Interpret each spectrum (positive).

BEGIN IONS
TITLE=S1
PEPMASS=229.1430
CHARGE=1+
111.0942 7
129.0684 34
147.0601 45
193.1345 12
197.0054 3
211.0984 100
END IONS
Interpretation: Ion formula C12H21O4+; adduct and structure open. This scan alone may not settle the call. Some main peaks are unassigned, so the spectrum may be mixed. It comes off at 8 s.

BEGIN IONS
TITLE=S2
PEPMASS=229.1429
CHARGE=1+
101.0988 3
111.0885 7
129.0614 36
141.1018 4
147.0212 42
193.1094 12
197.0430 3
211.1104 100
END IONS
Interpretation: Tentative composition C12H21O4+. This scan alone may not settle the call. Some main peaks are unassigned, so the spectrum may be mixed. It comes off at 9 s.

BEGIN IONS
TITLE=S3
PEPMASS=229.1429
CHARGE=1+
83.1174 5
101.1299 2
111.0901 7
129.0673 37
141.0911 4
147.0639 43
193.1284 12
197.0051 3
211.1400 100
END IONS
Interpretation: Ion formula C12H21O4+; adduct and structure open. This scan alone may not settle the call. Some main peaks are unassigned, so the spectrum may be mixed. It comes off at 10 s.

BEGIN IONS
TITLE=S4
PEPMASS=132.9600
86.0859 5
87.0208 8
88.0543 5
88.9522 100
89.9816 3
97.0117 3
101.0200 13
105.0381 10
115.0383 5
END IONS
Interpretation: Likely inorganic or metal-containing ion. This scan alone may not settle the call. Confidence 0.78. It comes off at 11 s.

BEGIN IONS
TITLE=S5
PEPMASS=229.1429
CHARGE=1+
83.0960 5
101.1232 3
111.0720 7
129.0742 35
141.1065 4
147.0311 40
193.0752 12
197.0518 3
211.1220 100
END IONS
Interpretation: Ion formula C12H21O4+; adduct and structure open. This scan alone may not settle the call. Some main peaks are unassigned, so the spectrum may be mixed. It comes off at 11 s.

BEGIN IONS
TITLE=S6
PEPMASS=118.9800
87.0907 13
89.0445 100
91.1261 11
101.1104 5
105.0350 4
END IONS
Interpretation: Likely inorganic or metal-containing ion. This scan alone may not settle the call. Confidence 0.78. It comes off at 11 s.

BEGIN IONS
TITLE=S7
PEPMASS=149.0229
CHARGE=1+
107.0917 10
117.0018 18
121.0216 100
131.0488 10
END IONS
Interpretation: Tentative composition C8H5O3+. This scan alone may not settle the call. Some main peaks are unassigned, so the spectrum may be mixed. It comes off at 11 s.

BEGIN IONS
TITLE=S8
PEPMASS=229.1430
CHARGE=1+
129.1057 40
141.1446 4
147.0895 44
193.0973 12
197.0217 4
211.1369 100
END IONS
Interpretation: Tentative composition C12H21O4+. This scan alone may not settle the call. Some main peaks are unassigned, so the spectrum may be mixed. It comes off at 12 s.

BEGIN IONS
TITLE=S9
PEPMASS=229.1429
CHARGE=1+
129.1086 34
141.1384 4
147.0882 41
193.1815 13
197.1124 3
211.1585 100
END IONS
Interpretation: Ion formula C12H21O4+; adduct and structure open. This scan alone may not settle the call. Some main peaks are unassigned, so the spectrum may be mixed. It comes off at 13 s.

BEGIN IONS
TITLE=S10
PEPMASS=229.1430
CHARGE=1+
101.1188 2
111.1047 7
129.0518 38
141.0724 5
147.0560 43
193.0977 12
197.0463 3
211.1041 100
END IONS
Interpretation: Ion formula C12H21O4+; adduct and structure open. This scan alone may not settle the call. Some main peaks are unassigned, so the spectrum may be mixed. It comes off at 14 s.

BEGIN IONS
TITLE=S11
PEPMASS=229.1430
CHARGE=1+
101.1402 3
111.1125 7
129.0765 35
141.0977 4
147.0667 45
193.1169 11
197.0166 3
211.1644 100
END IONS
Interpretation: Ion formula C12H21O4+; adduct and structure open. This scan alone may not settle the call. Some main peaks are unassigned, so the spectrum may be mixed. It comes off at 15 s.

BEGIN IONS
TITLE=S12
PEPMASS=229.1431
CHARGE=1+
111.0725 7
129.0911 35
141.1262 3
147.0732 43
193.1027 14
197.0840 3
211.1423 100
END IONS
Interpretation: Tentative composition C12H21O4+. This scan alone may not settle the call. Some main peaks are unassigned, so the spectrum may be mixed. It comes off at 16 s.

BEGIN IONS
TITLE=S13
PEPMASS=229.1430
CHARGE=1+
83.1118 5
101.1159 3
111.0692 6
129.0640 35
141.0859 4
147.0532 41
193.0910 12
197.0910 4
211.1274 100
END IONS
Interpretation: Tentative composition C12H21O4+. This scan alone may not settle the call. Some main peaks are unassigned, so the spectrum may be mixed. It comes off at 17 s.

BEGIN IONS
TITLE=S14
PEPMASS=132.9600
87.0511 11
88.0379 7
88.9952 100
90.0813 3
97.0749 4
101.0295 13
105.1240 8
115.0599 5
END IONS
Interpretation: Likely inorganic or metal-containing ion. This scan alone may not settle the call. Confidence 0.78. It comes off at 18 s.

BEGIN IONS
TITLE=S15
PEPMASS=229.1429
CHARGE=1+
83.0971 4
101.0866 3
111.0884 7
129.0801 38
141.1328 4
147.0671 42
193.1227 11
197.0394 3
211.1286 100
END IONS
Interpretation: Tentative composition C12H21O4+. This scan alone may not settle the call. It comes off at 19 s.

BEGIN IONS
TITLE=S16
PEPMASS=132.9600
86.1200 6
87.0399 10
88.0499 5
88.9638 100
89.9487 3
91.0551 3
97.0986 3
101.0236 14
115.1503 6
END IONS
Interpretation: Likely inorganic or metal-containing ion. This scan alone may not settle the call. Confidence 0.78. It comes off at 20 s.

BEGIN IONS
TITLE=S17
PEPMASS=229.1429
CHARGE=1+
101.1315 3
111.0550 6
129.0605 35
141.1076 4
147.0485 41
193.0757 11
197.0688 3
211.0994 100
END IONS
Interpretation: Tentative composition C12H21O4+. This scan alone may not settle the call. Some main peaks are unassigned, so the spectrum may be mixed. It comes off at 20 s.

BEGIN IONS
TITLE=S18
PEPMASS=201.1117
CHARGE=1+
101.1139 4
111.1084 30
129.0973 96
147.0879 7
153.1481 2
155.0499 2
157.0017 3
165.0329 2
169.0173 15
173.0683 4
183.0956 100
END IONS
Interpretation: Tentative composition C10H17O4+. This scan alone may not settle the call. Some main peaks are unassigned, so the spectrum may be mixed. It comes off at 20 s.

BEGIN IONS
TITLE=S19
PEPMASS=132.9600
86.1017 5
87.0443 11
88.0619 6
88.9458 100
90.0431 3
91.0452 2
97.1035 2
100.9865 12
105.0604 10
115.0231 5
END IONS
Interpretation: Likely inorganic or metal-containing ion. Confidence 0.80. It comes off at 21 s.

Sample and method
Organism or sample type: Homo sapiens
Mass spectrometer: LTQ Orbitrap Velos (Thermo Scientific)
Study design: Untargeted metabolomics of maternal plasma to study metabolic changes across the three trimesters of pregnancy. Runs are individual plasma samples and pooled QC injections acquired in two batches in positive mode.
Material: maternal plasma
Title: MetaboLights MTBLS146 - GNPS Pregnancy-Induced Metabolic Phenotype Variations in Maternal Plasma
